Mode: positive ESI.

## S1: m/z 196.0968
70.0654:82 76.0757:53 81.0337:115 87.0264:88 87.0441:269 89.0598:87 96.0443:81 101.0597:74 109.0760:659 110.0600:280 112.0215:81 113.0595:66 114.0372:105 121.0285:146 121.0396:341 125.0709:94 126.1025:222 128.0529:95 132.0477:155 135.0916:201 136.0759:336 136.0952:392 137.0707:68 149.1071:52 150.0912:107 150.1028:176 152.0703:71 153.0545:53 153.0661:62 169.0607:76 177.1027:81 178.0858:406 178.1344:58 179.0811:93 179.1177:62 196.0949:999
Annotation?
Mass differences fit H2O to 178.0858, CH2O2 to 150.0912, C2H4O2 to 136.0759. Small ions: 136.0759 C8H10NO+, 135.0916 C8H11N2+, 126.1025 C6H12N3+, 125.0709 C6H9N2O+, 110.0600 C6H8NO+, 101.0597 C5H9O2+, 89.0598 C4H9O2+, 87.0441 C4H7O2+, 81.0337 C5H5O+, 76.0757 C3H10NO+, 70.0654 C4H8N+. Commonly read as 136.0759 (tyrosine immonium), though other structures fit. Retention time: 26 s.

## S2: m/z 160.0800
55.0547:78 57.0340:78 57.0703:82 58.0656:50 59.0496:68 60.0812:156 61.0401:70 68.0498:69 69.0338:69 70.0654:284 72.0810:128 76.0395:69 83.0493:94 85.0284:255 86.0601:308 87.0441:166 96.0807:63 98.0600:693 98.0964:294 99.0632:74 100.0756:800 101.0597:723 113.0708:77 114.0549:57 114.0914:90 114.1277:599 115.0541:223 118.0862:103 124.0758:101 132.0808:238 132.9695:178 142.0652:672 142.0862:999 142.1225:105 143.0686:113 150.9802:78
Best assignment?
Small ions: 114.0914 C6H12NO+, 98.0964 C6H12N+, 98.0600 C5H8NO+, 96.0807 C6H10N+, 86.0601 C4H8NO+, 83.0493 C5H7O+, 72.0810 C4H10N+, 70.0654 C4H8N+, 69.0338 C4H5O+, 68.0498 C4H6N+, 60.0812 C3H10N+, 59.0496 C3H7O+, 58.0656 C3H8N+, 57.0703 C4H9+, 57.0340 C3H5O+, 55.0547 C4H7+. Commonly read as 70.0654 (proline immonium), though other structures fit. Retention time: 28 s.

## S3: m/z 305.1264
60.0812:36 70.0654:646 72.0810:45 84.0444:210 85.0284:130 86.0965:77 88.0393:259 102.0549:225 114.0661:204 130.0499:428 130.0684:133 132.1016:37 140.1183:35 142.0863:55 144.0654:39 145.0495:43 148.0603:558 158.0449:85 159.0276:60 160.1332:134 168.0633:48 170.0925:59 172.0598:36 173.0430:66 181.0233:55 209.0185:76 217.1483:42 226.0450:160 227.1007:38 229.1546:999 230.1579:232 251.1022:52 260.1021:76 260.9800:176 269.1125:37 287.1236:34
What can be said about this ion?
Small ions: 160.1332 C8H18NO2+, 142.0863 C7H12NO2+, 130.0499 C5H8NO3+, 114.0661 C4H8N3O+, 102.0549 C4H8NO2+, 88.0393 C3H6NO2+, 86.0965 C5H12N+, 85.0284 C4H5O2+, 84.0444 C4H6NO+, 70.0654 C4H8N+. Commonly read as 84.0444 (glutamate or glutamine fragment), 70.0654 (proline immonium), though other structures fit. Retention time: 22 s.

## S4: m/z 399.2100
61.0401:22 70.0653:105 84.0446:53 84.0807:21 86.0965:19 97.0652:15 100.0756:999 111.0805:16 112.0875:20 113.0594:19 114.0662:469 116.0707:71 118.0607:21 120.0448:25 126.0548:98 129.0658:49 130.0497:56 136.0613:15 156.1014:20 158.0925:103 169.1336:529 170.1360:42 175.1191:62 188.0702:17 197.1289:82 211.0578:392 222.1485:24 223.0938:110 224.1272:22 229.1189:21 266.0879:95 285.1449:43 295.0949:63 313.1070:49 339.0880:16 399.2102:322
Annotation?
Small ions: 169.1336 C9H17N2O+, 130.0497 C5H8NO3+, 116.0707 C5H10NO2+, 114.0662 C4H8N3O+, 84.0446 C4H6NO+, 70.0653 C4H8N+. Retention time: 46 s.

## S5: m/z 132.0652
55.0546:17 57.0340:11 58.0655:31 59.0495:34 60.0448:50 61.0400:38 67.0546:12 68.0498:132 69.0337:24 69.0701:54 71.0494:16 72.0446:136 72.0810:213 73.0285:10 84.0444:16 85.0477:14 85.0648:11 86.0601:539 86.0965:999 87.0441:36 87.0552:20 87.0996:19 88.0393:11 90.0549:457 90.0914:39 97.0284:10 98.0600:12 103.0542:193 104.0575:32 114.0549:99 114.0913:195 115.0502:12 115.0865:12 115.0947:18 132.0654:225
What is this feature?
Ion C5H10NO3+, likely [M+H]+ of C5H9NO3; structure open. Likely class: Carboxylic acids and derivatives. Retention time: 30 s.
Assigned peaks: 60.0448 = C2H6NO+; 68.0498 = C4H6N+; 72.0446 = C3H6NO+; 86.0601 = C4H8NO+; 90.0549 = C3H8NO2+; 114.0549 = C5H8NO2+; 132.0654 = C5H10NO3+ (precursor)
Candidates for C5H9NO3 [M+H]+, with the chance of each: N-acetylalanine, CC(=O)NC(C)C(=O)O (0.46); N-Acetyl-beta-alanine, CC(=O)NCCC(=O)O (0.03); other (0.51)

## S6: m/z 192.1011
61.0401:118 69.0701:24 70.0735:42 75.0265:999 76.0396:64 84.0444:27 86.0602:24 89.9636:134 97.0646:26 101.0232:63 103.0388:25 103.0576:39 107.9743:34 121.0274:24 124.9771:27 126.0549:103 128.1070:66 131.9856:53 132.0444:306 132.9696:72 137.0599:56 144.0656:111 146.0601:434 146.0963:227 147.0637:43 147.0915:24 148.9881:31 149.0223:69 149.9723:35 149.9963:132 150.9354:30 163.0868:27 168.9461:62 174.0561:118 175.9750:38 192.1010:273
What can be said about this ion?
The ion is C11H14NO2+. A better scan would help confirm this. Some main peaks are unassigned, so the spectrum may be mixed. Retention time: 43 s.

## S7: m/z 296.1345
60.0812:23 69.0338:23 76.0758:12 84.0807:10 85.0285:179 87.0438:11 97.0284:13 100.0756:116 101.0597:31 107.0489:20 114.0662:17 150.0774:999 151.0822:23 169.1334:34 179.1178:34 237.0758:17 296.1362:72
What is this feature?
Ion C12H18N5O4+, likely [M+H]+ of C12H17N5O4; structure open. Likely class: Purine nucleosides. Retention time: 45 s.
Assigned peaks: 85.0285 = C4H5O2+; 100.0756 = C5H10NO+; 150.0774 = C6H8N5+; 296.1362 = C12H18N5O4+ (precursor)
Candidates, with the chance of each: N(6),2'-O-dimethyladenosine, CNc1ncnc2c1ncn2C1OC(CO)C(O)C1OC as [M+H]+ (0.13); CNc1ncnc2c1ncn2C1OC(CO)C(OC)C1O as [M+H]+ (0.07); COC1C(O)C(CO)OC1[n+]1cn(C)c2c(N)ncnc21 as [M]+ (0.03); other (0.77)

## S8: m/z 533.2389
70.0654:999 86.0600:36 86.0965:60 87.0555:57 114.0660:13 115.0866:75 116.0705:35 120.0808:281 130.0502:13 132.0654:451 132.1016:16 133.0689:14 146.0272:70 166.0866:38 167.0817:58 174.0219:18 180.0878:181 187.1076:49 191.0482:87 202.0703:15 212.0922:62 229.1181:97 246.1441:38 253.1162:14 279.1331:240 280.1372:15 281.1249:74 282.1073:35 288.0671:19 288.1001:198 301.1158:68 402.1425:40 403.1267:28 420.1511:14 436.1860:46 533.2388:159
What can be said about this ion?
Ion C21H37N6O8S+, likely [M+H]+ of C21H36N6O8S; structure open. Likely class: Polypeptides. A better scan would help confirm this. Retention time: 34 s.
Assigned peaks: 70.0654 = C4H8N+; 86.0965 = C5H12N+; 87.0555 = C3H7N2O+; 115.0866 = C5H11N2O+; 120.0808 = C8H10N+; 132.0654 = C5H10NO3+; 146.0272 = C5H8NO2S+; 167.0817 = C8H11N2O2+; 180.0878 = C7H10N5O+; 187.1076 = C8H15N2O3+; 229.1181 = C10H17N2O4+; 279.1331 = C14H19N2O4+; 281.1249 = C12H17N4O4+; 288.1001 = C11H18N3O4S+; 402.1425 = C15H24N5O6S+; 436.1860 = C16H30N5O7S+; 533.2388 = C21H37N6O8S+ (precursor)

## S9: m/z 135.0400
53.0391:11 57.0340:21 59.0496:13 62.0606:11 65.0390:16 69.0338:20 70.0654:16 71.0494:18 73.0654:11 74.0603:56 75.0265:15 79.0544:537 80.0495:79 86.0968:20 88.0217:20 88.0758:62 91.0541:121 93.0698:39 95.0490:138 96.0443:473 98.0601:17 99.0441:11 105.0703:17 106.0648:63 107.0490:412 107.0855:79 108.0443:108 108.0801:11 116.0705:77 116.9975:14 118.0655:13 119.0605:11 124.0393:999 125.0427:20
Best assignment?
Small ions: 79.0544 C6H7+. Retention time: 48 s.

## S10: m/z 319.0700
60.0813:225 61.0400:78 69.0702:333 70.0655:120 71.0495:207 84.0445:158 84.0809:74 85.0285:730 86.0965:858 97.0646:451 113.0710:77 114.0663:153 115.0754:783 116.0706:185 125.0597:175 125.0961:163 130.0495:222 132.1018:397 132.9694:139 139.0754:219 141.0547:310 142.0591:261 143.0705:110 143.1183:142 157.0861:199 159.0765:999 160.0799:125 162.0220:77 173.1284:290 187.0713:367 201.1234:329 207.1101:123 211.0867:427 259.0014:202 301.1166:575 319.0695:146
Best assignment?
Formula candidates: C10H15N4O6S+, score 0.18. Small ions: 159.0765 C6H11N2O3+, 157.0861 C8H13O3+, 143.1183 C7H15N2O+, 143.0705 C7H11O3+, 141.0547 C7H9O3+, 130.0495 C5H8NO3+, 125.0961 C8H13O+, 125.0597 C7H9O2+, 116.0706 C5H10NO2+, 115.0754 C6H11O2+, 113.0710 C5H9N2O+, 86.0965 C5H12N+, 85.0285 C4H5O2+, 84.0809 C5H10N+, 84.0445 C4H6NO+, 71.0495 C4H7O+, 70.0655 C4H8N+, 69.0702 C5H9+, 60.0813 C3H10N+. Commonly read as 86.0965 (leucine or isoleucine immonium), 85.0285 (the acylcarnitine marker), 84.0445 (glutamate or glutamine fragment), though other structures fit. Retention time: 43 s.

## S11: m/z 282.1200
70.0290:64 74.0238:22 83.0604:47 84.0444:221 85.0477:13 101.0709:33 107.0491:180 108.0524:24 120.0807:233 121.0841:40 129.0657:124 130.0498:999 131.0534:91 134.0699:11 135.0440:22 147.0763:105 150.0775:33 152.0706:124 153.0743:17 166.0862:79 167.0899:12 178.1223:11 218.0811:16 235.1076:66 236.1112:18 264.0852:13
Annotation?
Ion C11H16N5O4+, likely [M+H]+ of C11H15N5O4; structure open. Retention time: 48 s.
Assigned peaks: 70.0290 = C3H4NO+; 83.0604 = C4H7N2+; 84.0444 = C4H6NO+; 107.0491 = C7H7O+; 120.0807 = C8H10N+; 129.0657 = C5H9N2O2+; 130.0498 = C5H8NO3+; 147.0763 = C5H11N2O3+; 152.0706 = C8H10NO2+; 166.0862 = C9H12NO2+

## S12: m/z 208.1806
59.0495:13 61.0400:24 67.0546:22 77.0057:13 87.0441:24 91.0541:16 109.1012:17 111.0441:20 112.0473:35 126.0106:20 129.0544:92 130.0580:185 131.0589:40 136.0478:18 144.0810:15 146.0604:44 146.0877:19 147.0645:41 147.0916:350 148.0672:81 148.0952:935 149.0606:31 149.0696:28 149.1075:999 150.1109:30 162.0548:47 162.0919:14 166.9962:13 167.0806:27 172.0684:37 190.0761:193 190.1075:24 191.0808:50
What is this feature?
Ion formula probably C12H22N3+. Some main peaks are unassigned, so the spectrum may be mixed. Retention time: 49 s.

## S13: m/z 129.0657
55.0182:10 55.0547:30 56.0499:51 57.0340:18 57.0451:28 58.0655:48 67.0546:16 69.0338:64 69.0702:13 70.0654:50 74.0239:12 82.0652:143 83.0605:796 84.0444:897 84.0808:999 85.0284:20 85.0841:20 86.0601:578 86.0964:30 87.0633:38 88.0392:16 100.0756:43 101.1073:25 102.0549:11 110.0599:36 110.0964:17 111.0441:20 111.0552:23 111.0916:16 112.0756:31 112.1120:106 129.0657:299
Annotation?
The ion is C5H9N2O2+. Another ion of the same compound would help confirm this. Retention time: 21 s.
Assigned peaks: 56.0499 = C3H6N+; 58.0655 = C3H8N+; 69.0338 = C4H5O+; 70.0654 = C4H8N+; 83.0605 = C4H7N2+; 84.0444 = C4H6NO+; 86.0601 = C4H8NO+; 129.0657 = C5H9N2O2+ (precursor)

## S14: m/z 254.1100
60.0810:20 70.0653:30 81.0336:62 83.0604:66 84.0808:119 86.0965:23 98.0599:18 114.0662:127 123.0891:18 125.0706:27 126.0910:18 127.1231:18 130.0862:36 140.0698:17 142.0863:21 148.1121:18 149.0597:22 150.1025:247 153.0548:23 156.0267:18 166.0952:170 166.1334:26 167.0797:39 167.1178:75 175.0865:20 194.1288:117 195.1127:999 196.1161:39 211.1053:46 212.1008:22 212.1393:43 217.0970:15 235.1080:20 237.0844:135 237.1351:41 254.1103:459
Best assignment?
The ion is C9H17N3NaO4+. Retention time: 25 s.

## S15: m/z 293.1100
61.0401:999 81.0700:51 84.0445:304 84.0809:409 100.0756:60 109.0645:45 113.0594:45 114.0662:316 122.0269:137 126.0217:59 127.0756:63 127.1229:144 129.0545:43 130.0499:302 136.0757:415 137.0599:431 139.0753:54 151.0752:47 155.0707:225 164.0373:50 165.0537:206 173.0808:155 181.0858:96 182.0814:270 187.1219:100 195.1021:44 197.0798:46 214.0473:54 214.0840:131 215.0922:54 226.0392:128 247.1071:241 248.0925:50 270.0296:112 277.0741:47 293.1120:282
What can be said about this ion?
Ion formula probably C12H18N2NaO5+. Another ion of the same compound would help confirm this. Retention time: 43 s.
Assigned peaks: 81.0700 = C6H9+; 84.0445 = C4H6NO+; 84.0809 = C5H10N+; 100.0756 = C5H10NO+; 109.0645 = C7H9O+; 113.0594 = C6H9O2+; 127.0756 = C7H11O2+; 127.1229 = C7H15N2+; 129.0545 = C6H9O3+; 130.0499 = C5H8NO3+; 136.0757 = C8H10NO+; 137.0599 = C8H9O2+; 139.0753 = C8H11O2+; 151.0752 = C9H11O2+; 155.0707 = C8H11O3+; 165.0537 = C9H9O3+; 173.0808 = C8H13O4+; 181.0858 = C10H13O3+; 182.0814 = C9H12NO3+; 195.1021 = C11H15O3+; 197.0798 = C10H13O4+; 214.0840 = C11H13NNaO2+; 215.0922 = C10H15O5+; 293.1120 = C12H18N2NaO5+ (precursor)

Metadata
Organism: Homo sapiens
MS platform: Q Exactive
Preparation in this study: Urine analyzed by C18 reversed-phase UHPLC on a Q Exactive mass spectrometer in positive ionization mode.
Run details: method: C18 RP-UHPLC positive mode, Q Exactive; material: urine; clinical group: healthy
Title: SEED Grants - - Urine
